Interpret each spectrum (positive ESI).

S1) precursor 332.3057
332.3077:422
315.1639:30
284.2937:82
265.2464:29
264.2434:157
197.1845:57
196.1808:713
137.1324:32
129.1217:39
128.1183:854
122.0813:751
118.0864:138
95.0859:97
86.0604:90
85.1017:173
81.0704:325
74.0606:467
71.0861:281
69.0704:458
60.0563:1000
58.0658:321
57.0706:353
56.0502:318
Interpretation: Fragments with one fitting formula: 128.1183 C6H14N3+, 122.0813 C4H12NO3+, 118.0864 C5H12NO2+, 95.0859 C7H11+, 86.0604 C4H8NO+, 85.1017 C6H13+, 81.0704 C6H9+, 74.0606 C3H8NO+, 71.0861 C5H11+, 69.0704 C5H9+, 58.0658 C3H8N+, 57.0706 C4H9+, 56.0502 C3H6N+. Retention 319 s.

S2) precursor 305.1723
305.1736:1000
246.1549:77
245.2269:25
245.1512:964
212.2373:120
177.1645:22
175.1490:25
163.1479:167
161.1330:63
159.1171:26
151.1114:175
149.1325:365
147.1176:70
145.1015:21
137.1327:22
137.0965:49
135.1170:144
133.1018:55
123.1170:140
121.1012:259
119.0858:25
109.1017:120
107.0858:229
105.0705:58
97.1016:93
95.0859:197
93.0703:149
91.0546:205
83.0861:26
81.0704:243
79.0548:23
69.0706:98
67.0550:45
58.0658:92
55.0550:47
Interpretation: Fragments with one fitting formula: 163.1479 C12H19+, 161.1330 C12H17+, 149.1325 C11H17+, 137.0965 C9H13O+, 109.1017 C8H13+, 107.0858 C8H11+, 105.0705 C8H9+, 97.1016 C7H13+, 95.0859 C7H11+, 93.0703 C7H9+, 91.0546 C7H7+, 81.0704 C6H9+, 69.0706 C5H9+, 58.0658 C3H8N+. Retention 320 s.

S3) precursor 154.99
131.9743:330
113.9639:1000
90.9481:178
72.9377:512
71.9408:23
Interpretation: Likely inorganic or metal-containing ion. Retention 321 s.

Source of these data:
Organism: Euphorbiaceae
Mass spectrometer: Q-Exactive Plus
Preparation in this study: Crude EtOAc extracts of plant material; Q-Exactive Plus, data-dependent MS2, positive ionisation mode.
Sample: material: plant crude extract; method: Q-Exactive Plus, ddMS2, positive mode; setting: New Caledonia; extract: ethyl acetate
Project: New Caledonian Euphorbiaceae part1
Tags: euphorbiaceae, new-caledonia
MassIVE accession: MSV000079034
